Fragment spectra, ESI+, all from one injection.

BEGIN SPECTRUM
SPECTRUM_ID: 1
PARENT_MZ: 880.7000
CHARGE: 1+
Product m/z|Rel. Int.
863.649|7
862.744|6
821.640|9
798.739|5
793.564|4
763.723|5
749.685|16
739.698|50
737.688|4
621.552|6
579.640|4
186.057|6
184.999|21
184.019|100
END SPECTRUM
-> Best ion formula, uncertain: C52H99NO7P+. A better scan would help confirm this. Observed at 57.8 min.

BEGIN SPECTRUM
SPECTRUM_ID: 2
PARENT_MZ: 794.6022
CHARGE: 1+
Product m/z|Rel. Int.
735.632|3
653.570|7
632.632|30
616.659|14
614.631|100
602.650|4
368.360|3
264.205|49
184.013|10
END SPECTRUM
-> Likely formula C46H84NO7P ([M+H]+, ion C46H85NO7P+). Class: Glycerophospholipids. A better scan would help confirm this. Observed at 57.8 min.
Peak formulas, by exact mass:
- 632.632: C42H82NO2+

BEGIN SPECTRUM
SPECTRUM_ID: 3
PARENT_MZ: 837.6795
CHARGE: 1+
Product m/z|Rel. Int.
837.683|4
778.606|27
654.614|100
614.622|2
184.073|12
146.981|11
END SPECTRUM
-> Likely the lipid SM 42:1;O2 (C47H95N2O6P, [M+Na]+). Observed at 57.9 min.
Peak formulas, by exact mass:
- 778.606: C44H86NNaO6P+ (C3H9N lost)
- 837.683: C47H95N2NaO6P+ precursor

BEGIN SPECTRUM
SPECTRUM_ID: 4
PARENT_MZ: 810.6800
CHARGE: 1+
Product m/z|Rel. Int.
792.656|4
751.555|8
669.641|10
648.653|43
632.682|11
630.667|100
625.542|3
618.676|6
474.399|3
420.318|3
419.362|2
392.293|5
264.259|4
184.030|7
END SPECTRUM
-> Composition C48H92NO8+; not identified further. Class: Sphingolipids. A better scan would help confirm this. Observed at 57.9 min.
Peak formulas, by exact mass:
- 392.293: C27H38NO+
- 669.641: C42H85O5+

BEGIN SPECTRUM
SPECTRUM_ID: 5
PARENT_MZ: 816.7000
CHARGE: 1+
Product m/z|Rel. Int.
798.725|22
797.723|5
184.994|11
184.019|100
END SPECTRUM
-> Best ion formula, uncertain: C47H96N2O6P+. The selected precursor is its M+1 isotope peak. Observed at 58.0 min.

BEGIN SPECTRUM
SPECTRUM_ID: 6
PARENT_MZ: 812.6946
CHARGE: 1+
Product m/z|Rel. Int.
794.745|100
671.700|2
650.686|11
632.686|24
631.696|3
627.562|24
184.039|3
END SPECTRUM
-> Composition C48H94NO8+; not identified further. A better scan would help confirm this. Some main peaks are unassigned, so the spectrum may be mixed. Observed at 58.0 min.

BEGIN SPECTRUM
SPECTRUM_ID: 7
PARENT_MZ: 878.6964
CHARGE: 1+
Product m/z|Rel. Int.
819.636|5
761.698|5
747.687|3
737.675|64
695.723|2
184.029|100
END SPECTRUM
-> Best ion formula, uncertain: C52H97NO7P+. A better scan would help confirm this. Observed at 58.0 min.

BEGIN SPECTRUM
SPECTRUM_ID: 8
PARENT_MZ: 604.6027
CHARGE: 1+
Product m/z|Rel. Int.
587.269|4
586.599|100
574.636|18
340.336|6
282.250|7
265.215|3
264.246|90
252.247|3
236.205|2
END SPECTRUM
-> Composition C40H78NO2+; not identified further. A better scan would help confirm this. Observed at 58.0 min.

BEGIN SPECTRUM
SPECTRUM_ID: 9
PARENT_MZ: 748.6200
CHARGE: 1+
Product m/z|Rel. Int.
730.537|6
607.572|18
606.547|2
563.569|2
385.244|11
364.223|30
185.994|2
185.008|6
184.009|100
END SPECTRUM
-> Best ion formula, uncertain: C42H87NO7P+. A better scan would help confirm this. Observed at 58.1 min.

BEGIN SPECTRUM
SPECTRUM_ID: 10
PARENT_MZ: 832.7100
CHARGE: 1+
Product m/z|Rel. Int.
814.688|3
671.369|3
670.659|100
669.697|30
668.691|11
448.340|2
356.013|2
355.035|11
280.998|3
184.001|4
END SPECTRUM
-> Tentatively the lipid HexCer 42:0;O3 (C48H95NO9, [M+H]+). The selected precursor is its M+2 isotope peak. Observed at 58.2 min.

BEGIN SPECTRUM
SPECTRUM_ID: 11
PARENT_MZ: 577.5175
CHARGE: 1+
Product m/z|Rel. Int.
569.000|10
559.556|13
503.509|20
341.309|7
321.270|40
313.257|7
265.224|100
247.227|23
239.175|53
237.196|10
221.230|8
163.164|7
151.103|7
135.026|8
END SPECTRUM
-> Composition C37H69O4+; not identified further. A better scan would help confirm this. Observed at 58.2 min.

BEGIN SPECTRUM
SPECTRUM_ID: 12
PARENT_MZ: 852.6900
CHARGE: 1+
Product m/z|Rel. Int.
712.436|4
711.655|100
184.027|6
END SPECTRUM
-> Best ion formula, uncertain: C50H95NO7P+. A better scan would help confirm this. Observed at 58.3 min.

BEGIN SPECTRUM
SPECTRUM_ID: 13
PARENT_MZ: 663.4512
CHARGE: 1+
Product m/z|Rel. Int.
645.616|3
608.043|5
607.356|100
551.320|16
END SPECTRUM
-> Composition C42H64O4P+; not identified further. A better scan would help confirm this. Some main peaks are unassigned, so the spectrum may be mixed. Observed at 58.3 min.

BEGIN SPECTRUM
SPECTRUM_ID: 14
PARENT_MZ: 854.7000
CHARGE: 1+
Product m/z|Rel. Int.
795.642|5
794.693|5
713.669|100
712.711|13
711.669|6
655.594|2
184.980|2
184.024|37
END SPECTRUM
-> Best ion formula, uncertain: C50H97NO7P+. A better scan would help confirm this. Observed at 58.5 min.

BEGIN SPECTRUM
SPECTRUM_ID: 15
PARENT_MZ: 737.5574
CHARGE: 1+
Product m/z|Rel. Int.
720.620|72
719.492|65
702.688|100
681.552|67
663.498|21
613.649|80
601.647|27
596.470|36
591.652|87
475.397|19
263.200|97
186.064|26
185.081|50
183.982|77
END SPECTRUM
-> Best ion formula, uncertain: C42H78N2O6P+. A better scan would help confirm this. Observed at 58.6 min.

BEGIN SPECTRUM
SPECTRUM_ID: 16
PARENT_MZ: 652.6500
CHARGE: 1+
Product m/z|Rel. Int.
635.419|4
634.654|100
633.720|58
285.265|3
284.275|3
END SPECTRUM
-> Best ion formula, uncertain: C42H84NO3+. The selected precursor is its M+2 isotope peak. Observed at 58.6 min.

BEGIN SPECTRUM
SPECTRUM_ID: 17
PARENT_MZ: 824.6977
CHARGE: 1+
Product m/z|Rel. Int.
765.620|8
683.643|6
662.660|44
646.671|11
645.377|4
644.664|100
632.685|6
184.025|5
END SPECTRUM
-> Tentatively the lipid HexCer 43:2;O2 (C49H93NO8, [M+H]+). A better scan would help confirm this. Observed at 58.7 min.
Peak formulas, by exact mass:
- 184.025: C7H6NO5+
- 644.664: C44H86NO+
- 662.660: C47H84N+
- 765.620: C46H85O8+ (C3H9N lost)

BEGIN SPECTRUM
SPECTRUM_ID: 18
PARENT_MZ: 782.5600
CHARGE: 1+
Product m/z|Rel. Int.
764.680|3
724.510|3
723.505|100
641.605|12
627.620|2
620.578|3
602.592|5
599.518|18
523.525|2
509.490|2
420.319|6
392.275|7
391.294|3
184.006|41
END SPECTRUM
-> Best ion formula, uncertain: C42H82NNaO8P+. A better scan would help confirm this. Some main peaks are unassigned, so the spectrum may be mixed. Observed at 58.7 min.

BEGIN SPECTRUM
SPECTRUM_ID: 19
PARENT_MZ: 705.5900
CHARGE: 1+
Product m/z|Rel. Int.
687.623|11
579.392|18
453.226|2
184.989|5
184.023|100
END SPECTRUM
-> Best ion formula, uncertain: C39H82N2O6P+. A better scan would help confirm this. Observed at 58.8 min.

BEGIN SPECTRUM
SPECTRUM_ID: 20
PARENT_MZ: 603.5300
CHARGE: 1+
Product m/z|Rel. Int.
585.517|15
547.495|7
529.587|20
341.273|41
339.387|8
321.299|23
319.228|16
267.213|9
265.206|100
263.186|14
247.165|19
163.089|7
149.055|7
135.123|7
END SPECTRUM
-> Composition C39H71O4+; not identified further. A better scan would help confirm this. Observed at 58.9 min.

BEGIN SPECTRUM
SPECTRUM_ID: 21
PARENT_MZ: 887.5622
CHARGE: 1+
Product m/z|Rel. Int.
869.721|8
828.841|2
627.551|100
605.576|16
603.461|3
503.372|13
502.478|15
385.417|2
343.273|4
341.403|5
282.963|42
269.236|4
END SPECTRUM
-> Tentatively the lipid PI 38:4 (C47H83O13P, [M+H]+). A better scan would help confirm this. Observed at 58.9 min.
Peak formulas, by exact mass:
- 503.372: C31H51O5+

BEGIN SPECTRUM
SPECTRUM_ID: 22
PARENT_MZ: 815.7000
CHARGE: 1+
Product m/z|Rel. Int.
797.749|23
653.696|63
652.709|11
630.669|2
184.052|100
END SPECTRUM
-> Best ion formula, uncertain: C47H96N2O6P+. A better scan would help confirm this. Observed at 59.0 min.

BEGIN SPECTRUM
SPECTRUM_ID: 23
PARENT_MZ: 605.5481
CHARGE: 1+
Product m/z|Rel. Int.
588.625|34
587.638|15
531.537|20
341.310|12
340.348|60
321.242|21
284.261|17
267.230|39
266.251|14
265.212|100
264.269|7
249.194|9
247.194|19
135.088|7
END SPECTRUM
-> Best ion formula, uncertain: C39H73O4+. A better scan would help confirm this. Observed at 59.1 min.

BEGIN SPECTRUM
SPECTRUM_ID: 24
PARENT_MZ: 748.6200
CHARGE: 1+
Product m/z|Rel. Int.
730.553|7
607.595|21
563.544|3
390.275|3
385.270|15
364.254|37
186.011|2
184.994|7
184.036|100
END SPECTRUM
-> Likely the lipid PE O-37:0 (C42H86NO7P, [M+H]+). Observed at 59.2 min.
Peak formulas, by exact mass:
- 184.036: C4H11NO5P+

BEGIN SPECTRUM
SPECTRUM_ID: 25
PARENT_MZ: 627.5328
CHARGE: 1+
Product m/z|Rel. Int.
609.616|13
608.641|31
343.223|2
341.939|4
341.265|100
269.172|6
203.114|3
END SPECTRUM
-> Best ion formula, uncertain: C39H72NaO4+. Another ion of the same compound would help confirm this. Observed at 59.2 min.

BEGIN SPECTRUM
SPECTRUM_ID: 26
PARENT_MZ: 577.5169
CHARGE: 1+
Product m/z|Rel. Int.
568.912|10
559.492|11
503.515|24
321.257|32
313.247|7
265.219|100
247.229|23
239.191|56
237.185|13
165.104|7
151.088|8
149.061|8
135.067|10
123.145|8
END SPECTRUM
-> Best ion formula, uncertain: C37H69O4+. A better scan would help confirm this. Observed at 59.2 min.

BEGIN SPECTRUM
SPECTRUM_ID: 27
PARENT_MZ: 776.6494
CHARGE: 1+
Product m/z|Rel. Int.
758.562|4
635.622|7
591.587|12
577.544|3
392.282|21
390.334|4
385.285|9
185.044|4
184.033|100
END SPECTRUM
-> Best ion formula, uncertain: C44H91NO7P+. A better scan would help confirm this. Some main peaks are unassigned, so the spectrum may be mixed. Observed at 59.3 min.

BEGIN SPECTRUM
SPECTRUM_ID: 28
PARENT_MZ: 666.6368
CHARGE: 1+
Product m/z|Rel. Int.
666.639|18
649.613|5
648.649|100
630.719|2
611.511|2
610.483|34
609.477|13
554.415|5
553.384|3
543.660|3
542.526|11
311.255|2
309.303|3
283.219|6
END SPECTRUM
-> Best ion formula, uncertain: C42H84NO4+. A better scan would help confirm this. Some main peaks are unassigned, so the spectrum may be mixed. Observed at 59.3 min.

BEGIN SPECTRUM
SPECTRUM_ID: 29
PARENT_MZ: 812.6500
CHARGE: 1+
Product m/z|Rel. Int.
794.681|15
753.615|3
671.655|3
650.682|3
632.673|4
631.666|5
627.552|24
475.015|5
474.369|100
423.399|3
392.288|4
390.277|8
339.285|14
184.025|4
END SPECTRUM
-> Tentatively the lipid PE 42:1 (C47H92NO8P, [M+H-H2O]+). Observed at 59.4 min.
Peak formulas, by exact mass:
- 339.285: C21H39O3+
- 392.288: C20H43NO4P+
- 474.369: C26H53NO4P+

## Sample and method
Source: Homo sapiens
Mass spectrometer: LTQ Orbitrap Velos
Preparation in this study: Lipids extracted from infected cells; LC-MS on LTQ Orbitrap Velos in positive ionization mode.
This injection: strain: 2B4; dose: MOI 5; material: cells; time: 60 h post-infection; method: lipidomics, positive ionization, LTQ Orbitrap Velos; treatment: mock infection
Title: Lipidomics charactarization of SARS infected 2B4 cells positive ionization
Tags: proteomics
